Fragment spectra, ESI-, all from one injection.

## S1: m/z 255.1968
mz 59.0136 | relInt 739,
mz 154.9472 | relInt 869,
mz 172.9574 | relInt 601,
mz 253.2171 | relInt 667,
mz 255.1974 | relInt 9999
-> Ion formula C15H27O3-; adduct and structure open. This scan alone may not settle the call. The spectrum may be mixed. Eluted at 12.0 min. CE 30.

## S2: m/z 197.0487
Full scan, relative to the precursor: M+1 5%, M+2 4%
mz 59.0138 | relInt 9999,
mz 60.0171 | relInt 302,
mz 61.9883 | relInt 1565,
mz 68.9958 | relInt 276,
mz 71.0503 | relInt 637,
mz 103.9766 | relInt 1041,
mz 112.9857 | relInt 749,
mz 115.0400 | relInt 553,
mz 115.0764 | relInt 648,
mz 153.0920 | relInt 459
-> Tentative formulas, best first: C6H13O5S- (score 0.84, explains 49%). Under C6H13O5S-: peaks explained: 115.0764 C6H11O2-, 115.0400 C5H7O3-, 71.0503 C4H7O-, 59.0138 C2H3O2-. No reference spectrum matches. Eluted at 12.0 min. CE 30.

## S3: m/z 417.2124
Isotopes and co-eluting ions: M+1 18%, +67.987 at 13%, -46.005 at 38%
mz 57.0345 | relInt 554 | assignment C3H5O-,
mz 59.0138 | relInt 9999 | assignment C2H3O2-,
mz 61.9883 | relInt 2724,
mz 87.0087 | relInt 876 | assignment C3H3O3-,
mz 97.0659 | relInt 628 | assignment C6H9O-,
mz 99.0454 | relInt 425 | assignment C5H7O2-,
mz 112.9857 | relInt 456,
mz 113.0609 | relInt 742 | assignment C6H9O2-,
mz 143.0712 | relInt 577 | assignment C7H11O3-,
mz 417.2101 | relInt 3183 | assignment precursor
-> Ion formula probably C20H33O9-. The call may need more than this one scan. Eluted at 12.0 min. CE 30.

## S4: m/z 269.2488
mz 57.0345 | relInt 309 | assignment C3H5O-,
mz 59.0138 | relInt 4619 | assignment C2H3O2-,
mz 73.0295 | relInt 283 | assignment C3H5O2-,
mz 87.0088 | relInt 556,
mz 97.0659 | relInt 321 | assignment C6H9O-,
mz 143.0715 | relInt 468,
mz 185.0280 | relInt 298,
mz 225.2220 | relInt 320 | assignment C15H29O-,
mz 267.2321 | relInt 286,
mz 269.2487 | relInt 9999 | assignment precursor
-> Likely formula C17H34O2 ([M-H]-, ion C17H33O2-). The spectrum may be mixed. Eluted at 12.0 min. CE 30.
Chance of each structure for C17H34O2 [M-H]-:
- Isopropyl myristate, CCCCCCCCCCCCCC(=O)OC(C)C: 8%
- Pentadecyl acetate, CCCCCCCCCCCCCCCOC(C)=O: 3%
- something else: 89%

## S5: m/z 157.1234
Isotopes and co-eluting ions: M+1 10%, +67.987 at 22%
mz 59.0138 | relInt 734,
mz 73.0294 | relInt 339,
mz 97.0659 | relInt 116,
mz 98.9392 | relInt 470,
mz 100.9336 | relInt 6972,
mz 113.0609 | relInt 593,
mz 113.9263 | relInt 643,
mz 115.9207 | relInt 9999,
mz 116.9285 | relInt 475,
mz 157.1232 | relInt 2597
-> Ion formula probably C9H17O2-. Some main peaks are unassigned, so the spectrum may be mixed. Eluted at 12.1 min. CE 30.

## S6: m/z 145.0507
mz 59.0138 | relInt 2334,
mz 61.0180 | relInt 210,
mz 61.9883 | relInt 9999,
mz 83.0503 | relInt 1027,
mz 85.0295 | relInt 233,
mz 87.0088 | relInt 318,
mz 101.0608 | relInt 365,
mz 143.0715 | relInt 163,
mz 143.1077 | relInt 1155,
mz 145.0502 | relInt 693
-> Ion formula C6H9O4-; adduct and structure open. Some main peaks are unassigned, so the spectrum may be mixed. Eluted at 12.1 min. CE 30.

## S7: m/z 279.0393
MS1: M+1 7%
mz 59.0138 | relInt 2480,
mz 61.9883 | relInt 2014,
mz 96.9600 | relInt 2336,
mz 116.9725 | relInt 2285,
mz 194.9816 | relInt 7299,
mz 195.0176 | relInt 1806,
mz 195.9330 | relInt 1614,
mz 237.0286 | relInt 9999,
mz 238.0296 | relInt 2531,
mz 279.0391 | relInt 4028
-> Losses from the precursor: C2H2O to 237.0286. By mass alone: 59.0138 C2H3O2-. Tentative formulas, best first: C8H12N2O7P- (score 0.24, explains 56%). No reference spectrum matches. Eluted at 12.1 min. CE 30.

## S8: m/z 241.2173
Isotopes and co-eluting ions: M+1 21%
mz 57.0345 | relInt 229 | assignment C3H5O-,
mz 59.0138 | relInt 963 | assignment C2H3O2-,
mz 61.9883 | relInt 277,
mz 87.0087 | relInt 1367,
mz 97.0658 | relInt 399 | assignment C6H9O-,
mz 159.0661 | relInt 284,
mz 181.1596 | relInt 479 | assignment C12H21O-,
mz 197.1548 | relInt 797 | assignment C12H21O2-,
mz 225.1495 | relInt 464,
mz 241.2172 | relInt 9999 | assignment precursor
-> Ion formula C15H29O2-; adduct and structure open. Eluted at 12.1 min. CE 30.

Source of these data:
Species: Homo sapiens
Mass spectrometer: Thermo Q Exactive Orbitrap
This injection: material: blood serum; clinical group: healthy control; treatment: ayahuasca; chromatography: Reversed phase; ACQUITY UPLC BEH C18 (50 x 2.1 mm, 1.7 µm); sample source: Blood serum
Project: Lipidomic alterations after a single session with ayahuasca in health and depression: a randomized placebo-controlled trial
